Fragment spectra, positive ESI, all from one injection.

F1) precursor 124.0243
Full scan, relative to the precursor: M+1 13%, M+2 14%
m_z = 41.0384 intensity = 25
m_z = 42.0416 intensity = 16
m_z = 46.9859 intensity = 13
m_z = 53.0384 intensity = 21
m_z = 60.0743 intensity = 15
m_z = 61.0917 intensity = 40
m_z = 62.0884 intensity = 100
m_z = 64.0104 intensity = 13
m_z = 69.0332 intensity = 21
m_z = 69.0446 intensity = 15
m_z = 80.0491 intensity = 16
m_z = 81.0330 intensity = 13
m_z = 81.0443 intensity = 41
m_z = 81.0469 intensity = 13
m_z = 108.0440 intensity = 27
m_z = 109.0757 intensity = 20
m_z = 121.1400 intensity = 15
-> Small ions: 69.0446 C3H5N2+. RT 9.5 min. Energy setting: 35.

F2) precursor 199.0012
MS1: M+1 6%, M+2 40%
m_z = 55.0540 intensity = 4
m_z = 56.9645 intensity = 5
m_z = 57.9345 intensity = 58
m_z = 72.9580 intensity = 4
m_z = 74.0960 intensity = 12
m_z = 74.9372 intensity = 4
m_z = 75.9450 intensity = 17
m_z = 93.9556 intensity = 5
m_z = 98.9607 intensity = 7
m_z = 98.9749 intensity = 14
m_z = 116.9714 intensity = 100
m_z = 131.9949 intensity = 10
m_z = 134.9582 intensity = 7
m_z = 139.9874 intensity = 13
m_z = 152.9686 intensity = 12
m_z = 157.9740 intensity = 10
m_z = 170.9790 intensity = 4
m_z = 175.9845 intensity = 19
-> Reads as inorganic or metal-containing ion. RT 9.5 min. Energy setting: 35.

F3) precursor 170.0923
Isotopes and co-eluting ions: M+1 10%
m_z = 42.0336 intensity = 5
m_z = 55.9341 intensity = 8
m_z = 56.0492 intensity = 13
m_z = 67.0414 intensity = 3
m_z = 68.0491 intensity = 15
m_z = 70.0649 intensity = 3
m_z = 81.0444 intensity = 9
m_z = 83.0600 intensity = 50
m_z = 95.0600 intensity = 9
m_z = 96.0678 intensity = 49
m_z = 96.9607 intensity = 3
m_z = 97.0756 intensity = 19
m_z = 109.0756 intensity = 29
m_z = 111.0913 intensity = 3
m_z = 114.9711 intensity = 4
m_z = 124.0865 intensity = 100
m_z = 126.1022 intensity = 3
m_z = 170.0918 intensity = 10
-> [M+H]+ of C7H11N3O2, probably 1-Methyl-L-histidine, Cn1cnc(CC(N)C(=O)O)c1. Class: Carboxylic acids and derivatives. RT 9.5 min. Energy setting: 35.
Chance of each structure for C7H11N3O2 [M+H]+: 0.87 1-Methyl-L-histidine, Cn1cnc(CC(N)C(=O)O)c1 | 0.13 none of these
Assigned peaks: m/z 42.0336 C2H4N+ | m/z 56.0492 C3H6N+ | m/z 68.0491 C4H6N+ | m/z 81.0444 C4H5N2+ (loss of C3H7NO2) | m/z 83.0600 C4H7N2+ (loss of C3H5NO2) | m/z 95.0600 C5H7N2+ (loss of C2H5NO2) | m/z 97.0756 C5H9N2+ (loss of C2H3NO2) | m/z 109.0756 C6H9N2+ (loss of CH3NO2) | m/z 124.0865 C6H10N3+ (loss of CH2O2) | m/z 170.0918 precursor

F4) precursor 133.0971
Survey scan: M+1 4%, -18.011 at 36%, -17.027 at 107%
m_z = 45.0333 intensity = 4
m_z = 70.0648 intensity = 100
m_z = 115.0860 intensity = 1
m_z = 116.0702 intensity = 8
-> [M+H]+ of C5H12N2O2, probably Ornithine, NCCCC(N)C(=O)O. Class: Carboxylic acids and derivatives. RT 9.5 min. Energy setting: 35.
Chance of each structure for C5H12N2O2 [M+H]+: 0.82 Ornithine, NCCCC(N)C(=O)O | 0.18 none of these
Assigned peaks: m/z 70.0648 C4H8N+ (loss of CH5NO2) | m/z 116.0702 C5H10NO2+ (loss of NH3)

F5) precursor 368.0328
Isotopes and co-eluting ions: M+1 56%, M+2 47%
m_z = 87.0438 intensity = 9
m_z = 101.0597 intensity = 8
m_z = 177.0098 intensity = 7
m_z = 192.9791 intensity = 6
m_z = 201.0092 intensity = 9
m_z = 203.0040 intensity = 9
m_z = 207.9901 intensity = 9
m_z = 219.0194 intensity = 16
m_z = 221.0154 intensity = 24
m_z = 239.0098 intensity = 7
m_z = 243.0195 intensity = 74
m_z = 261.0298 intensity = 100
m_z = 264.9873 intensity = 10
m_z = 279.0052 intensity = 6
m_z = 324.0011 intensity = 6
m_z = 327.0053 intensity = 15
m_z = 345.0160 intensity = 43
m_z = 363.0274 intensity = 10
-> Small ions: 101.0597 C5H9O2+, 87.0438 C4H7O2+. RT 9.5 min. Energy setting: 35.

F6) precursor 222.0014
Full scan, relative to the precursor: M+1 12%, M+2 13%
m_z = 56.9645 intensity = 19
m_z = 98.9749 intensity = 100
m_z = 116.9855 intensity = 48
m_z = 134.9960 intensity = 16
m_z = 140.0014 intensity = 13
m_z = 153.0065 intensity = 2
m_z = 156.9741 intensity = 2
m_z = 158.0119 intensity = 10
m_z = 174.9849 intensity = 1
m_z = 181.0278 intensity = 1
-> Reads as inorganic or metal-containing ion. RT 9.5 min. Energy setting: 35.

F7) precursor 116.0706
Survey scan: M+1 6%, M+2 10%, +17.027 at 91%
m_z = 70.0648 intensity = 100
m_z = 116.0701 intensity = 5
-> [M+H]+ of C5H9NO2, probably Proline, O=C(O)C1CCCN1. Class: Carboxylic acids and derivatives. A better scan would help confirm this. RT 9.5 min. Energy setting: 35.
Chance of each structure for C5H9NO2 [M+H]+: 0.86 Proline, O=C(O)C1CCCN1 | 0.14 none of these
Assigned peaks: m/z 70.0648 C4H8N+ pyrrolinium (proline/pyrrolidine immonium) | m/z 116.0701 precursor

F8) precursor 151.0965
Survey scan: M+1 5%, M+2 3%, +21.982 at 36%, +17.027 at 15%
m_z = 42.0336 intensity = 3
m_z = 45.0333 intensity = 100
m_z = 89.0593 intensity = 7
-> [M+H]+ of C6H14O4, probably Triethylene glycol, OCCOCCOCCO. Class: Organooxygen compounds. RT 9.5 min. Energy setting: 35.
Chance of each structure for C6H14O4 [M+H]+: 0.77 Triethylene glycol, OCCOCCOCCO | 0.23 none of these
Assigned peaks: m/z 45.0333 C2H5O+ | m/z 89.0593 C4H9O2+ (loss of C2H6O2)

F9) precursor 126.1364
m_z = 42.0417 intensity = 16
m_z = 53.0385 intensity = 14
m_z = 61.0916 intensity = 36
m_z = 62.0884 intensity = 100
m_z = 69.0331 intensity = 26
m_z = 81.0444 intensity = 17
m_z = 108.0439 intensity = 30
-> No confident match or formula. The spectrum may be mixed. RT 9.5 min. Energy setting: 35.

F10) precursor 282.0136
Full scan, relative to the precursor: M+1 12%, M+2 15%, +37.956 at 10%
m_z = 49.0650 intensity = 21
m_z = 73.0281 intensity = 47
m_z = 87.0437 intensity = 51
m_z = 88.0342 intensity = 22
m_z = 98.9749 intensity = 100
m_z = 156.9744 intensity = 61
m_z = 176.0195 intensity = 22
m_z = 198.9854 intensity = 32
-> Reads as inorganic or metal-containing ion. A better scan would help confirm this. RT 9.5 min. Energy setting: 35.

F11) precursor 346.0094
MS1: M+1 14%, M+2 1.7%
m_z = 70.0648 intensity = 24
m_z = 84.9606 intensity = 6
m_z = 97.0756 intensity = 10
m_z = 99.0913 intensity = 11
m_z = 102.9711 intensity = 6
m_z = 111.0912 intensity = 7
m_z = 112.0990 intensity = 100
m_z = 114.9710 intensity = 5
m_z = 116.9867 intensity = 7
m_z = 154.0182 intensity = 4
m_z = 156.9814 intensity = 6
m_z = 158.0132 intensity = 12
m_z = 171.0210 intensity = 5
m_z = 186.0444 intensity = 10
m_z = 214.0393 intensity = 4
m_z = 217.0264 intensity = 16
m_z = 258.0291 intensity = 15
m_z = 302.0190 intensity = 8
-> Reads as metal adduct ion. RT 9.5 min. Energy setting: 35.

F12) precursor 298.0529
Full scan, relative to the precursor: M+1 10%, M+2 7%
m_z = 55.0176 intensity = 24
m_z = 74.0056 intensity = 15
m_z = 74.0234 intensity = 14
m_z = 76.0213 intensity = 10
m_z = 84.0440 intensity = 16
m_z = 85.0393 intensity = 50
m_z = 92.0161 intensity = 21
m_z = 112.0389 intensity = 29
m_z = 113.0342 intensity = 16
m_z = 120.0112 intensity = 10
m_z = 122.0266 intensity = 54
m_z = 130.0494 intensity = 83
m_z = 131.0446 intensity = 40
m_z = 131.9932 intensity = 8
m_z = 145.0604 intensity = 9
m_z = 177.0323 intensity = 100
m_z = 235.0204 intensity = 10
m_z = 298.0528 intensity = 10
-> Likely Cystinylglycine, NC(CSSCC(N)C(=O)NCC(=O)O)C(=O)O or a close isomer (C8H15N3O5S2, [M+H]+). Class: Carboxylic acids and derivatives. RT 9.5 min. Energy setting: 35.
Chance of each structure for C8H15N3O5S2 [M+H]+: 0.83 Cystinylglycine, NC(CSSCC(N)C(=O)NCC(=O)O)C(=O)O | 0.04 NCC(=O)NC(CSSCC(N)C(=O)O)C(=O)O | 0.13 none of these
Assigned peaks: m/z 55.0176 C3H3O+ | m/z 74.0056 C2H4NS+ | m/z 74.0234 C2H4NO2+ | m/z 76.0213 C2H6NS+ | m/z 84.0440 C4H6NO+ | m/z 85.0393 C3H5N2O+ | m/z 92.0161 C2H6NOS+ | m/z 112.0389 C5H6NO2+ | m/z 113.0342 C4H5N2O2+ | m/z 120.0112 C3H6NO2S+ | m/z 122.0266 C3H8NO2S+ | m/z 130.0494 C5H8NO3+ | m/z 131.0446 C4H7N2O3+ | m/z 145.0604 C5H9N2O3+ | m/z 177.0323 C5H9N2O3S+ | m/z 235.0204 C7H11N2O3S2+ (loss of CH5NO2) | m/z 298.0528 precursor

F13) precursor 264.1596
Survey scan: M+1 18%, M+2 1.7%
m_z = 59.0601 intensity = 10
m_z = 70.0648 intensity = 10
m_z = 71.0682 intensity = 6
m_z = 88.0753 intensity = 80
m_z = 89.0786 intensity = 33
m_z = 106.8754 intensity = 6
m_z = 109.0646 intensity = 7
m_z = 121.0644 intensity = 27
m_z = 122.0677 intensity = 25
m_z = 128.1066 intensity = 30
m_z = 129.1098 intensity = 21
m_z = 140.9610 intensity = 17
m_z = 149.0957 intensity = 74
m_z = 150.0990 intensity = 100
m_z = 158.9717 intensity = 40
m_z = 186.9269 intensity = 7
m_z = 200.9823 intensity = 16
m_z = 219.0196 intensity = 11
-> Likely formula C15H21NO3 ([M+H]+, ion C15H22NO3+). Much of the strong signal is not assigned to this ion. RT 9.5 min. Energy setting: 35.

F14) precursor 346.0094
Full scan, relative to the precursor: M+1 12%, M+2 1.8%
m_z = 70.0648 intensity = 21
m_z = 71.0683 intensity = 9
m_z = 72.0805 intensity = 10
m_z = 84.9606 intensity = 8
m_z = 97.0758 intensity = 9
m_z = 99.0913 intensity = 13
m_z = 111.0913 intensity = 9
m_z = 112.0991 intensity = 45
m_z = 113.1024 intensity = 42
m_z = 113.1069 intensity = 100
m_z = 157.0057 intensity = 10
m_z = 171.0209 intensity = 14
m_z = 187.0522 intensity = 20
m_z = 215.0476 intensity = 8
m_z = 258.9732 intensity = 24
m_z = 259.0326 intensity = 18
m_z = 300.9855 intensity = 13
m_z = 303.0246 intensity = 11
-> Reads as metal adduct ion. A better scan would help confirm this. RT 9.5 min. Energy setting: 35.

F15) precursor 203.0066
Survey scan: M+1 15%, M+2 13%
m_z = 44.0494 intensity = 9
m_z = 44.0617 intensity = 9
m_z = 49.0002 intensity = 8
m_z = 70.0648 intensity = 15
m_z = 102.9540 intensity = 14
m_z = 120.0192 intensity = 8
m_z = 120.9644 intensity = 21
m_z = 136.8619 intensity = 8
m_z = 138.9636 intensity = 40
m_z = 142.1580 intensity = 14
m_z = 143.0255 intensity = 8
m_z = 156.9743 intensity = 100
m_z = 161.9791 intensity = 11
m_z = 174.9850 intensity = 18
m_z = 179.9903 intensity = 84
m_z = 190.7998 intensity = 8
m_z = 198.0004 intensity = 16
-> Reads as inorganic or metal-containing ion. A better scan would help confirm this. RT 9.5 min. Energy setting: 35.

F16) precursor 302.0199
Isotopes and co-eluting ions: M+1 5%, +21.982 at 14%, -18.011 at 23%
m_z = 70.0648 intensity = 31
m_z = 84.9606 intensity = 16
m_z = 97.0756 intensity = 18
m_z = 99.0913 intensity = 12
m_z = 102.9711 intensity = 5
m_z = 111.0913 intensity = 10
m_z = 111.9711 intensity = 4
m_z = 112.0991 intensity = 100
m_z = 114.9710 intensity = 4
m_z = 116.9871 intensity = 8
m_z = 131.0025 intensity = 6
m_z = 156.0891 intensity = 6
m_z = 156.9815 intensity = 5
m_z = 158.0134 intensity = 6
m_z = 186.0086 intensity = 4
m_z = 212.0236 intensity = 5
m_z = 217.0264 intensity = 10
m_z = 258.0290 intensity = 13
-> Losses from the precursor: CO2 to 258.0290. Small ions: 99.0913 C5H11N2+, 97.0756 C5H9N2+, 70.0648 C4H8N+. Possible markers: 70.0648 (proline immonium). RT 9.5 min. Energy setting: 35.

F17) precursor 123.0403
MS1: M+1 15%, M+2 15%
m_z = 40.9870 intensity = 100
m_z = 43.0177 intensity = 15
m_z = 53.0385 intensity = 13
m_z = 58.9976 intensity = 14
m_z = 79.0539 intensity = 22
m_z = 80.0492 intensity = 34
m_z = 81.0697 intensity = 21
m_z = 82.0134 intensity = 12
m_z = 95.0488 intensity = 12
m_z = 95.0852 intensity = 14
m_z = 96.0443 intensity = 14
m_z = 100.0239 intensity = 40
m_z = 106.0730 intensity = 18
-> Likely magnesium adduct ion: MgC4H7N2O+. RT 9.5 min. Energy setting: 35.

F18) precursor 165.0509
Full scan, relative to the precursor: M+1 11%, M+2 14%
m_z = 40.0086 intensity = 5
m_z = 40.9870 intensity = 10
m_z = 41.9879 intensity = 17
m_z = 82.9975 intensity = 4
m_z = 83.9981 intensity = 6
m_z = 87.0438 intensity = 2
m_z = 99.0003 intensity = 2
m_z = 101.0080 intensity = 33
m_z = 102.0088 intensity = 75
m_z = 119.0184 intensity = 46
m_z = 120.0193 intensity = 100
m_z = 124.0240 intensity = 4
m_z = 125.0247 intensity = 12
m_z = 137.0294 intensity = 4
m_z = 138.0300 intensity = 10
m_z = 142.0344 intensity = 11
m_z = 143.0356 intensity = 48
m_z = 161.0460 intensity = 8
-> Likely magnesium adduct ion: MgC6H9N2O2+. A better scan would help confirm this. RT 9.5 min. Energy setting: 35.

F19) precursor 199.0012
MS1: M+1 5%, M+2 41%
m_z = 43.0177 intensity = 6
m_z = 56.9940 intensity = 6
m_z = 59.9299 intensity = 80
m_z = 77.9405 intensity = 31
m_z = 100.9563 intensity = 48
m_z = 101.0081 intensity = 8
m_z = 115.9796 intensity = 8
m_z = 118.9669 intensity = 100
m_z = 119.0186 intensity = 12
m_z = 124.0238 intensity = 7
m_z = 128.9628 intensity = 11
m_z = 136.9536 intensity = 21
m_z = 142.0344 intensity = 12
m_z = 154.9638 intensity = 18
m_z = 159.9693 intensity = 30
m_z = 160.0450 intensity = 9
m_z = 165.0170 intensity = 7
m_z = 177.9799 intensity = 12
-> Reads as inorganic or metal-containing ion. RT 9.5 min. Energy setting: 35.

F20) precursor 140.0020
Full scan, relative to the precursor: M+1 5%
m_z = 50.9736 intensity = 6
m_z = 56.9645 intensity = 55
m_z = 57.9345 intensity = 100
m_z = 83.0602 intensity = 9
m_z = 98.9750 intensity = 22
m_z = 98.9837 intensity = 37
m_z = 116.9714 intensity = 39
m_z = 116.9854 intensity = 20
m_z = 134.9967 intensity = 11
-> Reads as inorganic or metal-containing ion. RT 9.5 min. Energy setting: 35.

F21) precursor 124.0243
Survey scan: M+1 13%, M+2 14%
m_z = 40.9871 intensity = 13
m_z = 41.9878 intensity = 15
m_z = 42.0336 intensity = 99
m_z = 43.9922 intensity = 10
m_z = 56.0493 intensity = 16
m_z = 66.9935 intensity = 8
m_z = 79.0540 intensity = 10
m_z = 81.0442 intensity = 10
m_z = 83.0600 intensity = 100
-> No annotation. RT 9.5 min. Energy setting: 35.

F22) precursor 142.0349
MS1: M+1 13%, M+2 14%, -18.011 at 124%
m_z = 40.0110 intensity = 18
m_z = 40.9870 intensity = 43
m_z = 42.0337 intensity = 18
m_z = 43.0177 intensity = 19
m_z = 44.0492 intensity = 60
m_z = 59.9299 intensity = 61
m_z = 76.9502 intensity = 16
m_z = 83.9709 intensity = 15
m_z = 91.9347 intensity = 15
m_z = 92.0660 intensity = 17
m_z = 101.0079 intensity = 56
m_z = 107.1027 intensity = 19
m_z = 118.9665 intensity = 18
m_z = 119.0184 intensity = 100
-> Likely magnesium adduct ion: MgC4H8NO3+. RT 9.5 min. Energy setting: 35.

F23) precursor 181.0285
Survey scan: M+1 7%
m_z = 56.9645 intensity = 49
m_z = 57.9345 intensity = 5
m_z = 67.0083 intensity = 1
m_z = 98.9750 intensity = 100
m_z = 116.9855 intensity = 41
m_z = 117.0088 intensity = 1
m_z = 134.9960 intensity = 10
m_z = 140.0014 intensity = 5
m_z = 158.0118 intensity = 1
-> Reads as inorganic or metal-containing ion. RT 9.5 min. Energy setting: 35.

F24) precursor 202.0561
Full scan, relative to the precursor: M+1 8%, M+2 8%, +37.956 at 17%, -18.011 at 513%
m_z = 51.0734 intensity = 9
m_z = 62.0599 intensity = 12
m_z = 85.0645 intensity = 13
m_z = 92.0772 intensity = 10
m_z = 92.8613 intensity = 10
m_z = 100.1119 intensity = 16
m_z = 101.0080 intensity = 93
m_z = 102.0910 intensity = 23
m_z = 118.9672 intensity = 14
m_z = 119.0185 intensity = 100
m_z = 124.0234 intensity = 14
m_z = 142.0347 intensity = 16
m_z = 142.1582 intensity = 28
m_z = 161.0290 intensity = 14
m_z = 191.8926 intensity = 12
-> Losses from the precursor: C2H4O2 to 142.0347. RT 9.6 min. Energy setting: 35.

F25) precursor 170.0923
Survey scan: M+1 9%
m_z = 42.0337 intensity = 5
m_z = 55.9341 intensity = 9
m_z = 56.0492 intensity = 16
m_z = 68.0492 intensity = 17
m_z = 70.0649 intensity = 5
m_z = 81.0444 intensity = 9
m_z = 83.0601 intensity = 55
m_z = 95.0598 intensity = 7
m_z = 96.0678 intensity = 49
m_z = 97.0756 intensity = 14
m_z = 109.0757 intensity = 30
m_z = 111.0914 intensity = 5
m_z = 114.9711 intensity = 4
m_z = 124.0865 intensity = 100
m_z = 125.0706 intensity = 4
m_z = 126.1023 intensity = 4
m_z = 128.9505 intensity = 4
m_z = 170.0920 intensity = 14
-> [M+H]+ of C7H11N3O2, probably 1-Methyl-L-histidine, Cn1cnc(CC(N)C(=O)O)c1. Class: Carboxylic acids and derivatives. RT 9.6 min. Energy setting: 35.
Chance of each structure for C7H11N3O2 [M+H]+: 0.87 1-Methyl-L-histidine, Cn1cnc(CC(N)C(=O)O)c1 | 0.13 none of these
Assigned peaks: m/z 42.0337 C2H4N+ | m/z 56.0492 C3H6N+ | m/z 68.0492 C4H6N+ | m/z 70.0649 C4H8N+ | m/z 81.0444 C4H5N2+ (loss of C3H7NO2) | m/z 83.0601 C4H7N2+ (loss of C3H5NO2) | m/z 95.0598 C5H7N2+ (loss of C2H5NO2) | m/z 97.0756 C5H9N2+ (loss of C2H3NO2) | m/z 109.0757 C6H9N2+ (loss of CH3NO2) | m/z 111.0914 C6H11N2+ (loss of CHNO2) | m/z 124.0865 C6H10N3+ (loss of CH2O2) | m/z 125.0706 C6H9N2O+ (loss of CH3NO) | m/z 170.0920 precursor

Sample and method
Sample origin: Homo sapiens
MS platform: Thermo Orbitrap Fusion Lumos Tribrid
Method: HILIC positive
Time: day 28 after CAR T infusion
Material: bone marrow serum
Treatment: CD19 CAR T cell therapy
Clinical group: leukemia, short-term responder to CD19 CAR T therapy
Sample metadata: outcome: Short term responders
Study: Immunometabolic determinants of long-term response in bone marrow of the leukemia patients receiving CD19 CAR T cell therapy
